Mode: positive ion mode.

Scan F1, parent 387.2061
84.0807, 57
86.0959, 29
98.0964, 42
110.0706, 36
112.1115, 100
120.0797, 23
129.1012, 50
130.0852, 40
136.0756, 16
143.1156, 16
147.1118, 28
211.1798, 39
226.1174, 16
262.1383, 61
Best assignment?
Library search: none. Tentative formulas, best first: C17H31N4O4S+ (83% of fragment height). Low-mass fragments fit 147.1118 C6H15N2O2+, 136.0756 C8H10NO+, 120.0797 C8H10N+, 112.1115 C7H14N+, 110.0706 C5H8N3+, 98.0964 C6H12N+, 86.0959 C5H12N+, 84.0807 C5H10N+. Commonly read as 136.0756 (tyrosine immonium), 120.0797 (phenylalanine immonium), 110.0706 (histidine immonium), though other structures fit. Observed at 2.8 min.

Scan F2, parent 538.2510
86.0962, 11 (C5H12N+)
110.0709, 14 (C5H8N3+)
120.0804, 98 (C8H10N+)
129.0654, 10 (C5H9N2O2+)
136.0740, 11 (C6H8N4+•)
177.1003, 29 (C8H11N5+•)
183.1135, 13
201.1236, 40
205.0963, 34 (C11H13N2O2+)
229.1150, 16 (C8H15N5O3+•)
248.1348, 11 (C8H18N5O4+)
320.1234, 100 (C15H18N3O5+)
321.1309, 15 (C17H21O6+)
405.2114, 13
Best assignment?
Best ion formula, uncertain: C24H36N5O9+. Estimated probability 0.56. Observed at 2.9 min.

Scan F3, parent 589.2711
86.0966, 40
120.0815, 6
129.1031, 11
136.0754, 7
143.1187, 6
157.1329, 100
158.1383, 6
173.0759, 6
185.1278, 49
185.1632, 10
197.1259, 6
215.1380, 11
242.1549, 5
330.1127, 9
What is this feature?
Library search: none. Formula: undetermined. Low-mass fragments fit 157.1329 C8H17N2O+, 136.0754 C8H10NO+, 86.0966 C5H12N+. Commonly read as 86.0966 (leucine or isoleucine immonium), though other structures fit. Observed at 3.0 min.

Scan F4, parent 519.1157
86.0957, 18 (C5H12N+)
129.0996, 14
173.1286, 10
184.0025, 14
194.0422, 17 (C7H9NNaO4+)
201.0654, 16
297.0506, 15
304.0720, 86 (C12H15N3NaO3S+)
305.0729, 15
315.0604, 10
338.0974, 21
387.1081, 12
475.1245, 100 (C19H24N4NaO7S+ (loss of CO2))
476.1279, 23
What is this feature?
Likely formula C20H24N4O9S ([M+Na]+, ion C20H24N4NaO9S+). Class: Carboxylic acids and derivatives. This ion alone may not settle the call. Estimated probability 0.75. Observed at 3.0 min.

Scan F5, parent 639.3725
84.0797, 9 (C5H10N+)
86.0975, 9
129.1013, 8 (C6H13N2O+)
199.1054, 9
199.1797, 11 (C11H23N2O+)
201.1216, 8 (C9H17N2O3+)
213.1266, 9 (C15H17O+)
214.1176, 15 (C9H16N3O3+)
227.1073, 9
227.1737, 11 (C12H23N2O2+)
245.1123, 47 (C10H17N2O5+)
342.1652, 100 (C15H24N3O6+)
343.1681, 18
413.2071, 12
What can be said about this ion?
Likely formula C30H50N6O9 ([M+H]+, ion C30H51N6O9+). Class: Polypeptides. A better scan would help confirm this. Estimated probability 0.83. Observed at 3.0 min.

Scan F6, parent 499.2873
76.0217, 14
86.0957, 36 (C5H12N+)
110.0708, 19 (C5H8N3+)
116.0697, 30 (C5H10NO2+)
129.1010, 40 (C6H13N2O+)
130.0487, 29 (C5H8NO3+)
148.0386, 29 (C8H6NO2+)
172.0665, 31
229.0634, 14 (C17H9O+)
243.1458, 100
244.1490, 17
271.1384, 69 (C11H19N4O4+)
275.0684, 16
356.2290, 21
Best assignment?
Best ion formula, uncertain: C22H39N6O7+. This spectrum alone may not be enough to confirm it. Estimated probability 0.53. Observed at 3.0 min.

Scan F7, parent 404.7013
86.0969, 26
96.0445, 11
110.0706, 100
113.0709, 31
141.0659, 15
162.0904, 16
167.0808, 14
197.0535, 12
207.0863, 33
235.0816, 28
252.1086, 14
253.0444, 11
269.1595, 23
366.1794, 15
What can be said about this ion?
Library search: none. Formula: undetermined. Low-mass fragments fit 167.0808 C8H11N2O2+, 113.0709 C5H9N2O+, 110.0706 C5H8N3+, 96.0445 C5H6NO+. Commonly read as 110.0706 (histidine immonium), though other structures fit. Observed at 3.0 min.

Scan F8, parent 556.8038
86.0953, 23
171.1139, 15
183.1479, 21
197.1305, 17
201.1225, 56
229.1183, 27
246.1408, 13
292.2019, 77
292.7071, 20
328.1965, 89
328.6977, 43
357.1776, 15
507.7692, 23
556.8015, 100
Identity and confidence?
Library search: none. Formula: undetermined. Observed at 3.1 min.

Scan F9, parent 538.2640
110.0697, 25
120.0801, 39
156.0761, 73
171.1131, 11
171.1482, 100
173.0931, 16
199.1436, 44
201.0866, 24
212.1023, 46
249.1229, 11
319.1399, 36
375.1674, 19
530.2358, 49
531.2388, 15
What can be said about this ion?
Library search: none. Formula: undetermined. Low-mass fragments fit 156.0761 C6H10N3O2+, 120.0801 C8H10N+. Commonly read as 120.0801 (phenylalanine immonium), though other structures fit. Observed at 3.1 min.

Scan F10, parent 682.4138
155.0809, 47 (C7H11N2O2+)
185.1661, 13
217.1178, 100
218.1217, 15
226.1559, 24
254.1501, 70 (C14H22O4+•)
255.1545, 10
353.2169, 11
367.2312, 15
438.3083, 10
466.3009, 24
467.2991, 12 (C26H43O7+)
470.2612, 46 (C23H38N2O8+•)
471.2635, 14
Which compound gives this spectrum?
Best ion formula, uncertain: C32H56N7O9+. Estimated probability 0.58. Observed at 3.3 min.

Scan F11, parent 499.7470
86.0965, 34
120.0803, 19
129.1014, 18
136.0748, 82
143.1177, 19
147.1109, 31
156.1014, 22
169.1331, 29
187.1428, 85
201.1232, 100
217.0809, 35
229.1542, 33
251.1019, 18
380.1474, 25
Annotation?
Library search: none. Formula: undetermined. Low-mass fragments fit 169.1331 C9H17N2O+, 156.1014 C8H14NO2+, 143.1177 C7H15N2O+, 120.0803 C8H10N+, 86.0965 C5H12N+. Commonly read as 120.0803 (phenylalanine immonium), 86.0965 (leucine or isoleucine immonium), though other structures fit. Observed at 3.6 min.

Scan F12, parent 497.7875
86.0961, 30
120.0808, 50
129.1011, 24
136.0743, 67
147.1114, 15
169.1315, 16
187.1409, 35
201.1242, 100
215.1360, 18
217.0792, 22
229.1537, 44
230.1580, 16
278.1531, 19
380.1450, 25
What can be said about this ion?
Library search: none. Formula: undetermined. Low-mass fragments fit 120.0808 C8H10N+, 86.0961 C5H12N+. Commonly read as 120.0808 (phenylalanine immonium), 86.0961 (leucine or isoleucine immonium), though other structures fit. Observed at 3.6 min.

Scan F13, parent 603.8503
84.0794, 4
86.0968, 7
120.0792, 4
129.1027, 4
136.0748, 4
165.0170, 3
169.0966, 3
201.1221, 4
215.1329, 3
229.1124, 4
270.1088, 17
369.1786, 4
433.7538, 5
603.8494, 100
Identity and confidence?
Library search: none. Formula: undetermined. Low-mass fragments fit 169.0966 C8H13N2O2+, 86.0968 C5H12N+. Commonly read as 86.0968 (leucine or isoleucine immonium), though other structures fit. Observed at 3.8 min.

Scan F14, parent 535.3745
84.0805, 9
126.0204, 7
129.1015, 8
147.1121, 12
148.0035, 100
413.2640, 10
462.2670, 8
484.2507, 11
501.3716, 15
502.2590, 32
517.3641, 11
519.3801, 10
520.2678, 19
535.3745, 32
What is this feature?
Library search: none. Formula: undetermined. Low-mass fragments fit 147.1121 C6H15N2O2+, 129.1015 C6H13N2O+, 84.0805 C5H10N+. Observed at 4.0 min.

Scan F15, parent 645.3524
547.3853, 100 (C30H51N4O5+ (loss of H2O4S))
548.3895, 29
549.3930, 8
565.3952, 48 (C30H53N4O6+ (loss of SO3))
566.4013, 15
Which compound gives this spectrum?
Likely formula C30H52N4O9S ([M+H]+, ion C30H53N4O9S+). Estimated probability 0.82. Observed at 4.2 min.
Structure candidates for C30H52N4O9S [M+H]+, most likely first: CC(CCC(=O)NC(CCCN=C(N)N)C(=O)O)C1CCC2C3C(O)CC4CC(OS(=O)(=O)O)CCC4(C)C3CC(O)C12C (in silico) (0.07); CC(CCC(=O)NC(CCCN=C(N)N)C(=O)O)C1CCC2C3C(OS(=O)(=O)O)CC4CC(O)CCC4(C)C3CC(O)C12C (in silico) (0.04); other (0.89)

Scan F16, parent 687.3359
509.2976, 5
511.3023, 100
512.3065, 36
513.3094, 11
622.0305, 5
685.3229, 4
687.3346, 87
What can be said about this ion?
Best ion formula, uncertain: C35H52NaO12+. Estimated probability 0.66. Observed at 4.2 min.

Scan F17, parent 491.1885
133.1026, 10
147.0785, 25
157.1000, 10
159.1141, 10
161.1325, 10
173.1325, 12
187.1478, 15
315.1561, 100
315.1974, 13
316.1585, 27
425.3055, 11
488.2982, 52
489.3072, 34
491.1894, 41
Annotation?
The ion is C23H32NaO10+. Observed at 4.4 min.

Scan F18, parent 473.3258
119.0831, 25
131.0849, 28 (C10H11+)
135.1148, 25
149.0946, 100 (C10H13O+)
161.1308, 31 (C12H17+)
173.1313, 51 (C13H17+)
185.1306, 61
187.1461, 44
191.1418, 38 (C13H19O+)
201.1627, 30 (C15H21+)
205.1592, 31
231.1366, 33 (C15H19O2+)
233.1536, 37 (C15H21O2+)
427.3206, 29 (C28H43O3+ (loss of CH2O2))
What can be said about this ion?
Likely formula C29H44O5 ([M+H]+, ion C29H45O5+). Estimated probability 0.90. Observed at 4.4 min.

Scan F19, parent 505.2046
159.1171, 5 (C12H15+)
199.0206, 4 (C6H8NaO6+)
329.1713, 100 (C18H26NaO4+)
330.1760, 15
505.2036, 22 (C24H34NaO10+ (precursor))
Which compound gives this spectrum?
Likely formula C24H34O10 ([M+Na]+, ion C24H34NaO10+). Estimated probability 0.90. Observed at 4.5 min.

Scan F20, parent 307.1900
95.0844, 5 (C7H11+)
123.0798, 11 (C8H11O+)
151.0746, 100 (C9H11O2+)
152.0778, 10
177.0911, 4 (C11H13O2+)
191.1056, 6 (C12H15O2+)
305.1582, 10
Identity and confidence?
[M+H]+ of C18H26O4; best candidate, uncertain: 5'-Carboxy-gamma-chromanol, Cc1c(O)cc2c(c1C)OC(C)(CCCC(C)C(=O)O)CC2. Estimated probability 0.58. Observed at 4.5 min.
Structure candidates for C18H26O4 [M+H]+, most likely first: 5'-Carboxy-gamma-chromanol, Cc1c(O)cc2c(c1C)OC(C)(CCCC(C)C(=O)O)CC2 (0.58); Cc1cc(O)c(C)c2c1OC(C)(CCCC(C)C(=O)O)CC2 (in silico) (0.03); other (0.39)

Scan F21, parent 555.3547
135.1156, 5 (C10H15+)
149.1344, 5
161.1317, 22 (C12H17+)
163.1482, 5 (C12H19+)
175.1464, 5
182.0780, 5
189.1632, 5 (C14H21+)
195.1374, 5 (C12H19O2+)
221.1516, 8
247.1696, 5
275.2028, 6
339.2684, 6
357.2784, 100 (C24H37O2+)
358.2813, 21
Best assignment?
[M+H]+ of C30H50O9; a weak lead is CC(CCC(=O)O)C1CCC2C3CCC4CC(OC5OC(CO)C(O)C(O)C5O)CCC4(C)C3CC(O)C12C or something close to it. Estimated probability 0.51. Observed at 4.7 min.
Structure candidates for C30H50O9 [M+H]+, most likely first: CC(CCC(=O)O)C1CCC2C3CC(OC4OC(CO)C(O)C(O)C4O)C4CC(O)CCC4(C)C3CCC12C (0.15); CC(CCC(=O)O)C1CCC2C3CCC4CC(OC5OC(CO)C(O)C(O)C5O)CCC4(C)C3CC(O)C12C (0.09); chenodeoxycholic acid-3-O-glucoside, CC(CCC(=O)O)C1CCC2C3C(O)CC4CC(OC5OC(CO)C(O)C(O)C5O)CCC4(C)C3CCC12C (0.06); other (0.70)

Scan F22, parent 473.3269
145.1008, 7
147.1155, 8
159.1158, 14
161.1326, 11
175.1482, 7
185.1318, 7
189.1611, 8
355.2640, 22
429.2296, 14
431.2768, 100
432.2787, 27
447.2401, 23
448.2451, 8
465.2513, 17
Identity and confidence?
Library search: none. Formula: undetermined. Neutral losses: C3H6 to 431.2768. Low-mass fragments fit 159.1158 C12H15+, 147.1155 C11H15+, 145.1008 C11H13+. Observed at 4.8 min.

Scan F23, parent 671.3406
493.2927, 28 (C31H41O5+)
494.2955, 12
495.3080, 100
496.3113, 34
497.3148, 6
669.3253, 19
671.3391, 71 (C35H52NaO11+ (precursor))
Identity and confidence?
Best ion formula, uncertain: C35H52NaO11+. Estimated probability 0.59. Observed at 5.1 min.

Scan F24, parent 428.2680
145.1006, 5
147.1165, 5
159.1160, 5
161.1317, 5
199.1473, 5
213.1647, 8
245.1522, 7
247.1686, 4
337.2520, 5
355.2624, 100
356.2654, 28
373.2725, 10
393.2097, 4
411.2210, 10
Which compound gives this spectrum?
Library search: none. Formula: undetermined. Low-mass fragments fit 161.1317 C12H17+, 159.1160 C12H15+, 147.1165 C11H15+, 145.1006 C11H13+. Observed at 5.2 min.

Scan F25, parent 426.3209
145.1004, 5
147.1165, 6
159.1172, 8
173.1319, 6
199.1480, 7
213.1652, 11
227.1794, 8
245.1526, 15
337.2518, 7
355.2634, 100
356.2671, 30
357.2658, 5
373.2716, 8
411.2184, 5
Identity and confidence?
The ion is C24H44NO5+. Observed at 5.2 min.

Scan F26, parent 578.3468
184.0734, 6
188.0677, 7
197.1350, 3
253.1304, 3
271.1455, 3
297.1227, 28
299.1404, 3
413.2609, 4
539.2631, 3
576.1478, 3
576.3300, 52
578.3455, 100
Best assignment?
The ion is C33H49NNaO6+. This ion alone may not settle the call. Observed at 5.3 min.

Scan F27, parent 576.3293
188.0672, 5 (C9H11NNaO2+)
335.2385, 3
411.2500, 12
429.2584, 3 (C24H38NaO5+)
431.2759, 2
487.1830, 2
558.3191, 2 (C33H45NNaO5+ (loss of H2O))
559.3621, 2
576.3297, 100 (C33H47NNaO6+ (precursor))
What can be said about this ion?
Likely formula C33H47NO6 ([M+Na]+, ion C33H47NNaO6+). Estimated probability 0.72. Observed at 5.3 min.
Structure candidates for C33H47NO6 [M+Na]+, most likely first: CC(CCC(=O)NC(Cc1ccccc1)C(=O)O)C1CCC2C3C(O)CC4CC(=O)CCC4(C)C3CC(O)C12C (in silico) (0.08); CC(CCC(=O)NC(Cc1ccccc1)C(=O)O)C1CCC2C3C(=O)CC4CC(O)CCC4(C)C3CC(O)C12C (in silico) (0.06); CC(CCC(=O)NC(Cc1ccccc1)C(=O)O)C1CCC2C3C(O)CC4CC(O)CCC4(C)C3CC(=O)C12C (in silico) (0.03); CC(CCC(=O)NC(Cc1ccccc1)C(=O)O)C1CC(=O)C2C3CCC4CC(O)CCC4(C)C3CC(O)C12C (in silico) (0.03); other (0.80)

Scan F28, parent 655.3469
477.2969, 100
478.3004, 29
479.3086, 10
495.3102, 4 (C31H43O5+)
653.3287, 32
655.3395, 7 (C35H52NaO10+ (precursor))
Annotation?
Best ion formula, uncertain: C35H52NaO10+. A better scan would help confirm this. Estimated probability 0.78. Observed at 5.6 min.

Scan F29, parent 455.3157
119.0853, 13 (C9H11+)
145.1012, 16 (C11H13+)
149.0956, 100 (C10H13O+)
161.1309, 19 (C12H17+)
185.1312, 42 (C14H17+)
187.1458, 32
191.1432, 16 (C13H19O+)
199.1461, 12
203.1432, 12 (C14H19O+)
205.1577, 21 (C14H21O+)
231.1375, 17 (C15H19O2+)
233.1537, 15 (C15H21O2+)
409.3104, 18
437.3037, 22 (C29H41O3+ (loss of H2O))
Identity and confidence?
Likely formula C29H42O4 ([M+H]+, ion C29H43O4+). Estimated probability 0.81. Observed at 5.6 min.

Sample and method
Organism or sample type: Mus musculus
Mass spectrometer: maXis
Preparation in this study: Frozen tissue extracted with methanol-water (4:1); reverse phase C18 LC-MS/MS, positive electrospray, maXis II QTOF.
Sample: material: small intestine; sex: male; method: C18 reverse phase, ESI positive, maXis II; latitude and longitude as deposited: 32.88 N, 117.23 W; medium: normal chow; treatment: gavage of labeled Leu-CA; extract: methanol-water (4:1)
Study: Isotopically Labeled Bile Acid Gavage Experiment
